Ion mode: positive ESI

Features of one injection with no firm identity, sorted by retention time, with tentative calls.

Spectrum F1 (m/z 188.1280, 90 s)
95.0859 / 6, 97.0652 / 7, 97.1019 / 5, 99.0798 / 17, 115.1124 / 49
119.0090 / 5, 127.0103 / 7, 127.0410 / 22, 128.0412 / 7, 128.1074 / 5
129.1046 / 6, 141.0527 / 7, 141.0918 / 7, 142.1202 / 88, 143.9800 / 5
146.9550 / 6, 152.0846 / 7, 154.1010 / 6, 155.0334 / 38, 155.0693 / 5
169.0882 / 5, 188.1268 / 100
Ion formula C9H18NO3+; adduct and structure open.

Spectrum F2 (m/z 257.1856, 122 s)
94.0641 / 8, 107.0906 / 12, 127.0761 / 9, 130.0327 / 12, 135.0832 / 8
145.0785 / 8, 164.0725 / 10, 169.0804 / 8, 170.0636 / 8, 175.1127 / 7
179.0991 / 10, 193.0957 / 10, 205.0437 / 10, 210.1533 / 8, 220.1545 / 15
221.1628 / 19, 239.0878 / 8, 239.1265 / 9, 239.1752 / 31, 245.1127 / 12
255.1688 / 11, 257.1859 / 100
Losses from the precursor: H2O to 239.1752. Formula: undetermined. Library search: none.

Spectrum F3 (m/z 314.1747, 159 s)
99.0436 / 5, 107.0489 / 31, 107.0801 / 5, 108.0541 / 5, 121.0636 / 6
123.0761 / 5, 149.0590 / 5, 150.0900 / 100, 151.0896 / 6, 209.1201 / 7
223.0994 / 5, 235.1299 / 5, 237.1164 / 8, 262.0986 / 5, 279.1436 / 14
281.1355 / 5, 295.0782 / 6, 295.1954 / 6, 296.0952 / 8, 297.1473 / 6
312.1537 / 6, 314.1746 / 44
Ion formula C19H24NO3+; adduct and structure open.

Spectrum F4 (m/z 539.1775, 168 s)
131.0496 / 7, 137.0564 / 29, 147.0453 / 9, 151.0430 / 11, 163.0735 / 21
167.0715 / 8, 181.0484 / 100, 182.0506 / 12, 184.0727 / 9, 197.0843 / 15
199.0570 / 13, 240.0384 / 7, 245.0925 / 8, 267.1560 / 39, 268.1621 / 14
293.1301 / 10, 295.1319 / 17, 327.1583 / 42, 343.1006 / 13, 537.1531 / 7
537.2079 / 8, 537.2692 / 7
Ion C25H31O13+, likely [M+H]+ of C25H30O13; structure open. Class: Tannins. This scan alone may not settle the call.
Peaks:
  131.0496 = C9H7O+
  181.0484 = C9H9O4+
  295.1319 = C19H19O3+
  327.1583 = C20H23O4+
  343.1006 = C15H19O9+
Structure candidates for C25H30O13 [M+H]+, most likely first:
  COc1cc(C(=O)CCO)ccc1OC1OC(COC(=O)c2cc(OC)c(O)c(OC)c2)C(O)C(O)C1O (in silico), p=0.08
  COc1cc(C(=O)CCOC2OC(COC(=O)c3cc(OC)c(O)c(OC)c3)C(O)C(O)C2O)ccc1O (in silico), p=0.03
  something else, p=0.89

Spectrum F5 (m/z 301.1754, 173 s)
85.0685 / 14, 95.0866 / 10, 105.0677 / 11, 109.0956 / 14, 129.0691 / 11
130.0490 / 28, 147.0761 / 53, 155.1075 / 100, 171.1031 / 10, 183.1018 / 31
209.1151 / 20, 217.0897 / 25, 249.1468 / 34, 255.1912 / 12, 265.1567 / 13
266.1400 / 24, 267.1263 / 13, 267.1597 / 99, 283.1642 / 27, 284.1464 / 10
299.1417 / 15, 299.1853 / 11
Ion C14H25N2O5+, likely [M+H]+ of C14H24N2O5; structure open.

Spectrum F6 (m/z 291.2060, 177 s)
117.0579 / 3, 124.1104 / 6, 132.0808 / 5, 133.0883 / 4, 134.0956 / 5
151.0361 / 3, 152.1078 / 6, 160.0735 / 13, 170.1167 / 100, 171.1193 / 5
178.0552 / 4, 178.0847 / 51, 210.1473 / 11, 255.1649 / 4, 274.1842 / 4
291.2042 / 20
Small ions: 134.0956 C9H12N+, 132.0808 C9H10N+. Formula: undetermined. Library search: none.

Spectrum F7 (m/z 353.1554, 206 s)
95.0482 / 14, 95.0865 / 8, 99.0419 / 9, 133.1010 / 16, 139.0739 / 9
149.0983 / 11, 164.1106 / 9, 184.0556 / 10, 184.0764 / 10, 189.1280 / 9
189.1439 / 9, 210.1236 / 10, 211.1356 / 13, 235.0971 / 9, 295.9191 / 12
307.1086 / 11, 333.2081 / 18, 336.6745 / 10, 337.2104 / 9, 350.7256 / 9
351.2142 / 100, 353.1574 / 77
Small ions: 133.1010 C10H13+. Formula: undetermined. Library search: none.

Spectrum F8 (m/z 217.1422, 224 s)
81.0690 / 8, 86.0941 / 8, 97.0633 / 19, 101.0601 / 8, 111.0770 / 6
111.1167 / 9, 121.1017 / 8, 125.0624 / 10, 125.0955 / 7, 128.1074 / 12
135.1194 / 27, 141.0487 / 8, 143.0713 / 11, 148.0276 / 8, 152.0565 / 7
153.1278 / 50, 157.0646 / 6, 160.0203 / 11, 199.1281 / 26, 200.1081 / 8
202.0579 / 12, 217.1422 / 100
Ion formula C11H21O4+; adduct and structure open. This scan alone may not settle the call.

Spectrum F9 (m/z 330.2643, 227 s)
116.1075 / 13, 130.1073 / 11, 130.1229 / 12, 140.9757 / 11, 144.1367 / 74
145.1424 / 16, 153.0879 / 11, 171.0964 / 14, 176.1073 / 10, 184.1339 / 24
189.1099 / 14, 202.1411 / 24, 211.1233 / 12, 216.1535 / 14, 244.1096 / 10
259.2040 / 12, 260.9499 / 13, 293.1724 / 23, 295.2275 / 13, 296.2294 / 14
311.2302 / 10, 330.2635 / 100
Ion formula C18H36NO4+; adduct and structure open. This scan alone may not settle the call. Much of the strong signal is not assigned to this ion.

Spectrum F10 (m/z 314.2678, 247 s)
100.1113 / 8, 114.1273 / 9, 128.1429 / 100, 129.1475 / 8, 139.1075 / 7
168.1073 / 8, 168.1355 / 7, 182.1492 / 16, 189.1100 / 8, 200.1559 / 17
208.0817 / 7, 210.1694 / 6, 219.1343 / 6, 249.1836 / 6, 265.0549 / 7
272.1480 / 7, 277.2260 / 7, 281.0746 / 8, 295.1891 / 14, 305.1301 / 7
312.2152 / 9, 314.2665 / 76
Small ions: 128.1429 C8H18N+, 114.1273 C7H16N+, 100.1113 C6H14N+. Ranked ion formulas (unconfirmed): C18H36NO3+, score 0.12. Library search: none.

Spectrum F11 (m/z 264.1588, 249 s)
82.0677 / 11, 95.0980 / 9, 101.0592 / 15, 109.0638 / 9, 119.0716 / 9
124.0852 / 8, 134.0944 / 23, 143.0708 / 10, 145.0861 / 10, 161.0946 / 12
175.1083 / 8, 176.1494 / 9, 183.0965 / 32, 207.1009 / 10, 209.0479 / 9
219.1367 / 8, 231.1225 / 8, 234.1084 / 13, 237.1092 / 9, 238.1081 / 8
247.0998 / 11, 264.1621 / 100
Losses from the precursor: CH3NO to 219.1367. Small ions: 145.0861 C7H13O3+, 143.0708 C7H11O3+. Formula: undetermined. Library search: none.

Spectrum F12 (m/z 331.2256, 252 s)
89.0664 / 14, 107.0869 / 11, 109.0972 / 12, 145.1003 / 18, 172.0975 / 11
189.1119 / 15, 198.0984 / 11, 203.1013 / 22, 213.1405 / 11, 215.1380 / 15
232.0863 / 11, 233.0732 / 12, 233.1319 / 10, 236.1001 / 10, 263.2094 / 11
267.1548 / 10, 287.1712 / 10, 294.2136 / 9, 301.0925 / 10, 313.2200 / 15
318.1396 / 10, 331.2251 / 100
Ion formula probably C21H31O3+. This spectrum alone may not be enough to confirm it.

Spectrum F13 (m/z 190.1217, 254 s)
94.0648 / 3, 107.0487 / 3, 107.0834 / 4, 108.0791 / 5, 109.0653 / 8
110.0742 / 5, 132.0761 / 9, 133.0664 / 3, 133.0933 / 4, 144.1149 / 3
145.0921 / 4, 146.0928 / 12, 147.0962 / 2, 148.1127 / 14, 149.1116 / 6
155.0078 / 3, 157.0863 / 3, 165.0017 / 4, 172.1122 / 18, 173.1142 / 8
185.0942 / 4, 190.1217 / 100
Ion formula probably C12H16NO+. This scan alone may not settle the call.

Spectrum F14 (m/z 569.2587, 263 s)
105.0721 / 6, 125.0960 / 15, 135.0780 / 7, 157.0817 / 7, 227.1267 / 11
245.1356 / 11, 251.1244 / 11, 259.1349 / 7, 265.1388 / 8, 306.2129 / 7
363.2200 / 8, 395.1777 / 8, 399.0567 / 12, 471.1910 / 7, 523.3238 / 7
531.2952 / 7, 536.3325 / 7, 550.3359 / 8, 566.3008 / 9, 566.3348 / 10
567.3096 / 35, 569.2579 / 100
Small ions: 125.0960 C8H13O+. Formula: undetermined. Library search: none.

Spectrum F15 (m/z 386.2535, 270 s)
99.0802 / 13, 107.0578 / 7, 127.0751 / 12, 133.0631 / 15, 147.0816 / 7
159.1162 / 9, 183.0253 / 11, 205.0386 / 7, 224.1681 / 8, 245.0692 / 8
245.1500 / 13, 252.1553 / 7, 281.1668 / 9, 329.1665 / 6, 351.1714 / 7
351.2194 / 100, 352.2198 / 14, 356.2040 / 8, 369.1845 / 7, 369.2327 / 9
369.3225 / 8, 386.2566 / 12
Small ions: 159.1162 C12H15+, 127.0751 C7H11O2+, 99.0802 C6H11O+. Formula: undetermined. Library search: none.

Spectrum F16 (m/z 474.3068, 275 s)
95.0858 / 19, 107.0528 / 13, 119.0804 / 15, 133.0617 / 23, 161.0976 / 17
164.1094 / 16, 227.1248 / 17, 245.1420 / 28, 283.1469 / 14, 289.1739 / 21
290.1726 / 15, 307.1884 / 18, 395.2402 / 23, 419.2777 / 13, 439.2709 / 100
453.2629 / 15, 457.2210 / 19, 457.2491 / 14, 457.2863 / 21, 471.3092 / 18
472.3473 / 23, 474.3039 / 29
Small ions: 95.0858 C7H11+. Formula: undetermined. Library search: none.

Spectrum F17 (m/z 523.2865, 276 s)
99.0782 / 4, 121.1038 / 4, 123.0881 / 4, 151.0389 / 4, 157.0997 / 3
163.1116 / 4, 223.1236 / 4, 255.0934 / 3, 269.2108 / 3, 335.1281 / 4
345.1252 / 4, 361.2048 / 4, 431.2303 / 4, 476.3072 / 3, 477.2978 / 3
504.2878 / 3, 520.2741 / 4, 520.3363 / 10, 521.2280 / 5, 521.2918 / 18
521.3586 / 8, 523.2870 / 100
Small ions: 163.1116 C11H15O+. Formula: undetermined. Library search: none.

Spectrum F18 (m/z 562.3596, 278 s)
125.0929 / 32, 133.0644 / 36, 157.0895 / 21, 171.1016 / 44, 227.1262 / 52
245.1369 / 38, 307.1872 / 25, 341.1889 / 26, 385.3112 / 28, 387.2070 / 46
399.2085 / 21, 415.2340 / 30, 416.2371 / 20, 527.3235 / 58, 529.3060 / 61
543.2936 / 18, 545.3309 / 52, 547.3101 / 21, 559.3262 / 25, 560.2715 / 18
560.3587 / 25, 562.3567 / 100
Losses from the precursor: NH3 to 545.3309, H2O + NH3 to 527.3235. Small ions: 171.1016 C9H15O3+. Formula: undetermined. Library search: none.

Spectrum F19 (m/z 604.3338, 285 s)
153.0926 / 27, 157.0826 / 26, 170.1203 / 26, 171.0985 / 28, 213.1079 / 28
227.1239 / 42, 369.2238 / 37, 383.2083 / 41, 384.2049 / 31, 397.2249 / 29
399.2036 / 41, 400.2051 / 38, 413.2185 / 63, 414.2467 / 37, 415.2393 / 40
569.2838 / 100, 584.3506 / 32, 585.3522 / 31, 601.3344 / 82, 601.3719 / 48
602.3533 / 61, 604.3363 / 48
Formula: undetermined. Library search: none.

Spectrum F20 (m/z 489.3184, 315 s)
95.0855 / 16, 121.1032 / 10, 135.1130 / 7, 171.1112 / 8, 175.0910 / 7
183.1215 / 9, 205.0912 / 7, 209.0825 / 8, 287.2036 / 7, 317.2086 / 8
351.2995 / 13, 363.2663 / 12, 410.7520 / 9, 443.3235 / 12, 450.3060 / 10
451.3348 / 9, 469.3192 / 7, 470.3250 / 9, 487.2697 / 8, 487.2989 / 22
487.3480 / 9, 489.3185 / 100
Small ions: 135.1130 C5H15N2O2+, 95.0855 C7H11+. Formula: undetermined. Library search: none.

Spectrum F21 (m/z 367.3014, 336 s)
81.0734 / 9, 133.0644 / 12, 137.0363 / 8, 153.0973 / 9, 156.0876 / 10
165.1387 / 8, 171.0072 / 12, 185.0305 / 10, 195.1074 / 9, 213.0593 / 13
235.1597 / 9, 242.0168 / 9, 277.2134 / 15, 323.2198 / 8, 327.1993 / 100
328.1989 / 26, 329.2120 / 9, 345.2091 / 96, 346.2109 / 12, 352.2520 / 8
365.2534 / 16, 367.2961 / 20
Small ions: 165.1387 C10H17N2+. Formula: undetermined. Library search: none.

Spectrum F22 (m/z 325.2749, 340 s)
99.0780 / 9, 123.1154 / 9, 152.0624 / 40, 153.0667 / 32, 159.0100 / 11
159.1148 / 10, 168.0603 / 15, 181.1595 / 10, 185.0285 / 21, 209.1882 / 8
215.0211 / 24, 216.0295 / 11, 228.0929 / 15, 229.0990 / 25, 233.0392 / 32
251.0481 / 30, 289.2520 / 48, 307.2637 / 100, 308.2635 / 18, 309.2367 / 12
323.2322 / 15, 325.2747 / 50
Ion formula probably C20H37O3+. This scan alone may not settle the call. Much of the strong signal is not assigned to this ion.
